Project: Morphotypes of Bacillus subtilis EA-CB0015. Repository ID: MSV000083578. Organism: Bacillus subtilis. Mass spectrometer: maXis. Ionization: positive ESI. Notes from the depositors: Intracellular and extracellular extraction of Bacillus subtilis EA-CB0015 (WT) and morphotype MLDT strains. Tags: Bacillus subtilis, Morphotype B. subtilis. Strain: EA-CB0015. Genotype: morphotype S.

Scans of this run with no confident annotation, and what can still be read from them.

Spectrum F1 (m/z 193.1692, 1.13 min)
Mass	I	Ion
137.1078	100.0	C8H13N2+ (C4H8 lost)
138.1106	17.5
135.0429	13.5
193.1660	12.7
149.1114	9.3
163.0881	7.9
107.0501	7.1
152.1177	6.5
150.0609	5.2
124.9960	4.9
Annotation: Likely formula C12H20N2 ([M+H]+, ion C12H21N2+). A better scan would help confirm this. (p = 0.74)

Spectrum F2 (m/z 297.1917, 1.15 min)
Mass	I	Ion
208.1447	100.0	C11H18N3O+ (C3H7NO2 lost)
167.1190	85.3	C9H15N2O+
163.1226	84.9	C10H15N2+
191.1183	50.3	C11H15N2O+
209.1305	40.7	C11H17N2O2+ (C3H8N2O lost)
226.1516	40.1
147.0916	21.4	C9H11N2+
110.0740	14.3
120.0823	14.0	C8H10N+
179.1167	11.7	C10H15N2O+
Annotation: Best ion formula, uncertain: C14H25N4O3+. A better scan would help confirm this. (p = 0.79)

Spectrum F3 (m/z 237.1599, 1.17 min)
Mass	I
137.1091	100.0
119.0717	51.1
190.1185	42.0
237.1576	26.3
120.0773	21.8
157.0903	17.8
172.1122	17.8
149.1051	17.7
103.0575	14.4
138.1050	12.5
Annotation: Best ion formula, uncertain: C13H21N2O2+.

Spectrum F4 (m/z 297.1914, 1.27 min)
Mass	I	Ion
208.1446	100.0	C11H18N3O+ (C3H7NO2 lost)
226.1560	68.3	C11H20N3O2+ (C3H5NO lost)
191.1179	67.2	C11H15N2O+
163.1245	61.5	C10H15N2+
167.1186	61.5	C9H15N2O+
209.1288	34.8	C11H17N2O2+ (C3H8N2O lost)
147.0913	14.6	C9H11N2+
164.1249	11.7
168.1228	9.6
179.1184	8.8	C10H15N2O+
Annotation: Best ion formula, uncertain: C14H25N4O3+. (p = 0.80)

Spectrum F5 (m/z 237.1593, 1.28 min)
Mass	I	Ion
137.1068	100.0	C8H13N2+
138.1120	13.0
119.0729	12.5
172.1095	11.7
190.1224	11.2	C12H16NO+ (CH5NO lost)
151.1055	5.6
139.1194	5.2
237.1589	5.2	precursor
149.1080	4.9	C9H13N2+ (C4H8O2 lost)
184.0999	4.6
Annotation: Best ion formula, uncertain: C13H21N2O2+. (p = 0.63)

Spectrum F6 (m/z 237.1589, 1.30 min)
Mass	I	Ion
137.1086	100.0	C8H13N2+
119.0751	14.3
190.1249	13.1	C12H16NO+ (CH5NO lost)
149.1001	8.3
138.1108	7.2
164.1266	5.8
125.1048	5.6
103.0605	5.3
105.0793	5.3
118.0680	5.3
Annotation: Best ion formula, uncertain: C13H21N2O2+. A better scan would help confirm this. (p = 0.79)

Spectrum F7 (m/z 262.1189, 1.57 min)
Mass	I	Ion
188.0695	100.0	C11H10NO2+ (C2H6N2O lost)
146.0593	88.1	C9H8NO+
136.0775	18.7	C8H10NO+
132.0801	18.6	C9H10N+
118.0659	17.5	C8H8N+
107.0487	13.0	C7H7O+
195.0903	11.9
151.1199	10.9
187.0807	10.2
121.0629	9.5
Annotation: Likely Glycyl-tryptophan, NCC(=O)NC(Cc1c[nH]c2ccccc12)C(=O)O or a close isomer (C13H15N3O3, [M+H]+). Likely class: Carboxylic acids and derivatives. (p = 0.71).
Candidates for C13H15N3O3 [M+H]+, with the chance of each: Glycyl-tryptophan, NCC(=O)NC(Cc1c[nH]c2ccccc12)C(=O)O 0.71 | other 0.29

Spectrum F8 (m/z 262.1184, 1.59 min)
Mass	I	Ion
188.0706	100.0	C11H10NO2+ (C2H6N2O lost)
146.0597	44.4	C9H8NO+
170.0595	21.1	C11H8NO+ (C2H8N2O2 lost)
132.0791	18.6
189.0705	15.7
130.0634	13.1
159.0873	11.7
160.0771	10.1	C10H10NO+
144.0847	10.0
171.0887	9.2
Annotation: [M+H]+ of C13H15N3O3; a weak lead is Glycyl-tryptophan, NCC(=O)NC(Cc1c[nH]c2ccccc12)C(=O)O or something close to it. Likely class: Carboxylic acids and derivatives. (p = 0.68).
Candidates for C13H15N3O3 [M+H]+, with the chance of each: Glycyl-tryptophan, NCC(=O)NC(Cc1c[nH]c2ccccc12)C(=O)O 0.68 | other 0.32

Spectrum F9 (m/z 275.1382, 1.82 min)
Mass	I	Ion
146.0605	100.0	C9H8NO+
188.0690	41.2
144.0804	19.7	C10H10N+
118.0660	16.6	C8H8N+
170.0636	15.9
158.0827	13.3	C7H12NO3+
132.0803	12.9	C9H10N+
147.0665	11.0
143.0719	10.6	C7H11O3+
142.0649	8.5	C10H8N+
Annotation: [M+H]+ of C15H18N2O3; a weak lead is 3-(1H-indol-3-yl)-2-(2-methylpropanamido)propanoic acid, CC(C)C(=O)NC(Cc1c[nH]c2ccccc12)C(=O)O or something close to it. (p = 0.51)

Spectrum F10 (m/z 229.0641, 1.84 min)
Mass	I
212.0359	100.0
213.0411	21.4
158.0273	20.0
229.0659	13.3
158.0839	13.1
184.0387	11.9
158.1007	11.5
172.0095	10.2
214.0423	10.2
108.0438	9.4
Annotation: Ion formula C9H13N2O3S+; adduct and structure open. A better scan would help confirm this.

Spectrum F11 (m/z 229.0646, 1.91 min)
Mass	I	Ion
212.0370	100.0	C9H10NO3S+ (NH3 lost)
158.0281	31.6	C6H8NO2S+ (C3H5NO lost)
125.0723	15.3	C6H9N2O+
108.0474	15.2	C3H10NOS+
181.0973	11.0	C9H13N2O2+ (OS lost)
229.0632	10.8	precursor
184.0441	9.8	C8H10NO2S+ (CH3NO lost)
158.0950	9.7
213.0400	8.8
214.0373	7.2
Annotation: Likely formula C9H12N2O3S ([M+H]+, ion C9H13N2O3S+). (p = 0.88)

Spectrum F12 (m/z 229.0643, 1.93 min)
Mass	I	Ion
212.0378	100.0	C9H10NO3S+ (NH3 lost)
158.0283	23.0	C6H8NO2S+ (C3H5NO lost)
213.0403	22.1
181.0964	20.6	C9H13N2O2+ (OS lost)
125.0727	11.8	C6H9N2O+
214.0340	9.4
108.0450	9.2	C6H6NO+
229.0646	8.3	precursor
186.0595	6.5	C8H12NO2S+ (HNCO lost)
129.9973	5.2	C4H4NO2S+ (C5H9NO lost)
Annotation: Likely formula C9H12N2O3S ([M+H]+, ion C9H13N2O3S+). (p = 0.89)

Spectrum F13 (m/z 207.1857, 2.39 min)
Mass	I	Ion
137.1067	100.0	C8H13N2+ (C5H10 lost)
120.0825	21.3	C8H10N+ (C5H13N lost)
163.1214	19.8
207.1881	16.8	precursor
147.0920	15.5
136.1015	9.5
174.1129	7.9
146.0993	7.0
137.0722	6.8
151.0832	6.6
Annotation: Likely formula C13H22N2 ([M+H]+, ion C13H23N2+). (p = 0.81)

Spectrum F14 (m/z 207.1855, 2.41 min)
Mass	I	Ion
137.1073	100.0	C8H13N2+ (C5H10 lost)
163.1216	39.6
207.1844	24.9	precursor
205.1364	17.1
138.1119	11.5
147.0919	11.1
148.0962	9.6
120.0845	9.4
164.1331	8.1
189.1344	8.1
Annotation: Likely formula C13H22N2 ([M+H]+, ion C13H23N2+). (p = 0.73)

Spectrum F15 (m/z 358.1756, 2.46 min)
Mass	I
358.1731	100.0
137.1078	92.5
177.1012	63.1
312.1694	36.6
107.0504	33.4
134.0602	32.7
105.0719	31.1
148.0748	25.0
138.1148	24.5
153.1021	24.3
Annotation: Mass differences fit CH2O2 to 312.1694. Low-mass fragments fit 137.1078 C8H13N2+, 107.0504 C7H7O+.

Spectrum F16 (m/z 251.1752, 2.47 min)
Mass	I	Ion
137.1082	100.0	C8H13N2+
149.1072	21.8	C9H13N2+
138.1092	20.0
191.1149	12.4
204.1445	12.2
128.0697	9.6	C6H10NO2+
161.1213	9.0
110.0703	8.6
151.1272	8.2
115.0760	7.4	C6H11O2+
Annotation: Best ion formula, uncertain: C14H23N2O2+. (p = 0.63)

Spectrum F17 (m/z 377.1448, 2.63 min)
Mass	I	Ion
243.0876	100.0
129.1043	17.7
120.0807	17.1	C8H10N+
377.1416	13.1
116.0705	12.4	C5H10NO2+
216.0764	11.6	C11H10N3O2+
227.1007	11.3	C5H15N4O6+
183.1451	10.6
172.0841	10.4
209.1204	9.8
Annotation: [M+H]+ of C17H20N4O6; best candidate, uncertain: Riboflavin, Cc1cc2nc3c(=O)[nH]c(=O)nc-3n(CC(O)C(O)C(O)CO)c2cc1C. Likely class: Pteridines and derivatives. (p = 0.61).
Candidates for C17H20N4O6 [M+H]+, with the chance of each: Riboflavin, Cc1cc2nc3c(=O)[nH]c(=O)nc-3n(CC(O)C(O)C(O)CO)c2cc1C 0.61 | Cc1ccc2c(nc3c(=O)[nH]c(=O)nc-3n2CC(O)C(O)C(O)CO)c1C 0.06 | Cc1cc2nc3[nH]c(=O)n(CC(O)C(O)C(O)CO)c(=O)c3nc2cc1C 0.04 | other 0.29

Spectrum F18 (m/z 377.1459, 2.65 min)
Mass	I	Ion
243.0857	100.0
377.1447	34.6	precursor
172.0865	28.1	C10H10N3+
244.0916	17.1
359.1307	14.6
139.1234	13.5	C8H15N2+
239.1121	13.1
331.1197	12.8
154.1233	11.4	C9H16NO+
120.0812	11.3	C8H10N+
Annotation: Likely Riboflavin, Cc1cc2nc3c(=O)[nH]c(=O)nc-3n(CC(O)C(O)C(O)CO)c2cc1C (C17H20N4O6, [M+H]+). (p = 0.76).
Candidates for C17H20N4O6 [M+H]+, with the chance of each: Riboflavin, Cc1cc2nc3c(=O)[nH]c(=O)nc-3n(CC(O)C(O)C(O)CO)c2cc1C 0.76 | Cc1cc2nc3[nH]c(=O)n(CC(O)C(O)C(O)CO)c(=O)c3nc2cc1C 0.08 | Cc1ccc2c(nc3c(=O)[nH]c(=O)nc-3n2CC(O)C(O)C(O)CO)c1C 0.08 | Cc1ccc2nc3c(=O)[nH]c(=O)nc-3n(CC(O)C(O)C(O)CO)c2c1C 0.04 | other 0.04

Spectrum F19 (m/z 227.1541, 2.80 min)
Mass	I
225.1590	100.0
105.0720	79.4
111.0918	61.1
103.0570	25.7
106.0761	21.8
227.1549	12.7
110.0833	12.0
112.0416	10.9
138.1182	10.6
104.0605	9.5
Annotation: Ion formula C15H19N2+; adduct and structure open. A better scan would help confirm this. Much of the strong signal is not assigned to this ion.

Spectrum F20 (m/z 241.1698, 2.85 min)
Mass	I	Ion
105.0711	100.0	C8H9+
103.0563	10.3
106.0734	10.2
137.1082	6.8	C8H13N2+
239.1553	5.8
213.1384	5.2	C14H17N2+ (C2H4 lost)
141.0720	4.4
Annotation: Likely formula C16H20N2 ([M+H]+, ion C16H21N2+). (p = 0.84)

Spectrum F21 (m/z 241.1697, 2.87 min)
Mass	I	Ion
105.0708	100.0	C8H9+
239.1516	21.5
103.0533	18.7	C8H7+
106.0719	9.4
149.1063	8.8	C9H13N2+ (C7H8 lost)
151.1237	8.8	C9H15N2+ (C7H6 lost)
110.0728	8.7
178.0820	7.9
136.0625	6.5
108.0817	6.3	C7H10N+
Annotation: Likely formula C16H20N2 ([M+H]+, ion C16H21N2+). (p = 0.83)

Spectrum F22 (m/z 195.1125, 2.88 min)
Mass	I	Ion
151.1237	100.0	C9H15N2+ (CO2 lost)
136.0986	42.4
149.1081	20.4	C9H13N2+ (CH2O2 lost)
135.0945	19.2
152.1276	17.2
150.1173	12.2
134.0958	9.4	C9H12N+ (CH3NO2 lost)
137.0983	6.4
135.0468	5.8
134.0794	5.8
Annotation: Best ion formula, uncertain: C10H15N2O2+. This spectrum alone may not be enough to confirm it. (p = 0.55)

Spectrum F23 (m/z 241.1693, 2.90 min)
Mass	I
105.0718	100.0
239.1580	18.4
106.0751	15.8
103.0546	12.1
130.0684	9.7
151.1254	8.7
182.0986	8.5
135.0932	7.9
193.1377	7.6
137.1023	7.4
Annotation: Ion formula C16H21N2+; adduct and structure open. A better scan would help confirm this. Much of the strong signal is not assigned to this ion.

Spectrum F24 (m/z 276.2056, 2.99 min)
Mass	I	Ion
163.1230	100.0	C10H15N2+
276.2076	51.7	precursor
137.1074	46.8	C8H13N2+
189.1389	28.3	C12H17N2+ (C4H9NO lost)
191.1539	26.6	C12H19N2+ (C4H7NO lost)
232.1804	15.8	C14H22N3+ (C2H4O lost)
161.1061	14.2
164.1283	11.6
138.1179	10.5
190.1445	9.7
Annotation: Best ion formula, uncertain: C16H26N3O+. (p = 0.75)

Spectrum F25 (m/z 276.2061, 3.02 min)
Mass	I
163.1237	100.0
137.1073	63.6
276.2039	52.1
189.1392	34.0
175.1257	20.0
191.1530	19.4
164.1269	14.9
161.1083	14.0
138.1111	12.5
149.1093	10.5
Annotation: Ranked ion formulas (unconfirmed): C16H26N3O+ (score 0.40, explains 57%).

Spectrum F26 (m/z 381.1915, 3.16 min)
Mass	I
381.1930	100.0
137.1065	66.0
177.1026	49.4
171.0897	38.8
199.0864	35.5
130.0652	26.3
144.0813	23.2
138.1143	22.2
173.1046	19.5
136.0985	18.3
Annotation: Ranked ion formulas (unconfirmed): C21H25N4O3+ (score 0.53, explains 89%). The first would be C21H24N4O3 as [M+H]+. Assuming C21H25N4O3+: peaks explained: 199.0864 C12H11N2O+, 177.1026 C10H13N2O+, 173.1046 C6H13N4O2+, 144.0813 C10H10N+, 137.1065 C8H13N2+, 136.0985 C5H14NO3+, 130.0652 C9H8N+.

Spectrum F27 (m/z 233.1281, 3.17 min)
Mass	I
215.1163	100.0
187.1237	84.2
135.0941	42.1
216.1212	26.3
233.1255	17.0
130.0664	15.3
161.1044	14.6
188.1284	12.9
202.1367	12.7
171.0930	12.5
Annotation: Ion formula C13H17N2O2+; adduct and structure open.

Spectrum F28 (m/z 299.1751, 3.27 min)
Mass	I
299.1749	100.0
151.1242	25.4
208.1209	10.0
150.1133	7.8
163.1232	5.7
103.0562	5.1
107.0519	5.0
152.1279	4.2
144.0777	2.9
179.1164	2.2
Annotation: Low-mass fragments fit 151.1242 C9H15N2+, 150.1133 C6H16NO3+.

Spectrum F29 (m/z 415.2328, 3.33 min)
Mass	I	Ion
302.1497	100.0	C16H20N3O3+
188.0711	35.9	C11H10NO2+
205.0966	27.4	C11H13N2O2+
303.1516	18.3
183.1487	14.0	C10H19N2O+
211.1429	5.9	C11H19N2O2+
189.0721	5.4
206.1002	4.1
Annotation: [M+H]+ of C22H30N4O4; a weak lead is CCC(C)C(N)C(=O)N1CCCC1C(=O)NC(Cc1c[nH]c2ccccc12)C(=O)O or something close to it. Likely class: Carboxylic acids and derivatives. (p = 0.52).
Candidates for C22H30N4O4 [M+H]+, with the chance of each: CCC(C)C(N)C(=O)N1CCCC1C(=O)NC(Cc1c[nH]c2ccccc12)C(=O)O 0.24 | CC(C)CC(N)C(=O)N1CCCC1C(=O)NC(Cc1c[nH]c2ccccc12)C(=O)O 0.16 | other 0.60

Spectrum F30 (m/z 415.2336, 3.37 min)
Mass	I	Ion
302.1506	100.0	C16H20N3O3+
188.0681	83.2	C6H10N3O4+
205.0959	48.7	C11H13N2O2+
266.2109	26.0
156.1422	22.0
159.0920	21.6	C10H11N2+
120.0801	18.7	C8H10N+
303.1483	18.5
256.1441	18.2	C15H18N3O+
142.1210	18.1
Annotation: [M+H]+ of C22H30N4O4; a weak lead is CCC(C)C(N)C(=O)N1CCCC1C(=O)NC(Cc1c[nH]c2ccccc12)C(=O)O or something close to it. Likely class: Carboxylic acids and derivatives. A better scan would help confirm this. (p = 0.52).
Candidates for C22H30N4O4 [M+H]+, with the chance of each: CCC(C)C(N)C(=O)N1CCCC1C(=O)NC(Cc1c[nH]c2ccccc12)C(=O)O 0.22 | CC(C)CC(N)C(=O)N1CCCC1C(=O)NC(Cc1c[nH]c2ccccc12)C(=O)O 0.15 | other 0.63

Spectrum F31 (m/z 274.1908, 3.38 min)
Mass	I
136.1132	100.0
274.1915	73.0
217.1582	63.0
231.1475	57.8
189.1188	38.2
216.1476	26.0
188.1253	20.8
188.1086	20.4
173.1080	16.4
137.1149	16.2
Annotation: Low-mass fragments fit 136.1132 C9H14N+.

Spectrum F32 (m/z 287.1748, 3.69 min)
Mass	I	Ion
123.0928	100.0	C7H11N2+
122.0976	98.5	C8H12N+
138.1157	69.6
287.1743	65.9	precursor
137.1069	51.4	C8H13N2+
139.1239	49.9	C8H15N2+
103.0542	23.4	C8H7+
172.1119	18.0	C12H14N+
168.0896	16.9
131.0514	15.5
Annotation: Likely formula C17H22N2O2 ([M+H]+, ion C17H23N2O2+). (p = 0.82)

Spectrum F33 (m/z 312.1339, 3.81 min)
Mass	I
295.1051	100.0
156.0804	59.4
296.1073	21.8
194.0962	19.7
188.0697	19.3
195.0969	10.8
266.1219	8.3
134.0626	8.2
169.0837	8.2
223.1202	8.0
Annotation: Best ion formula, uncertain: C17H18N3O3+.

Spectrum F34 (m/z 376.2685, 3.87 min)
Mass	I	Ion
106.0491	100.0	C3H8NO3+
120.0660	50.8	C4H10NO3+
322.2354	31.0
95.0889	21.8
109.1067	21.3
135.1175	20.7	C10H15+
235.2056	18.5	C16H27O+
102.0586	15.3
198.0715	12.7
356.1405	12.5
Annotation: Best ion formula, uncertain: C19H38NO6+. (p = 0.84)
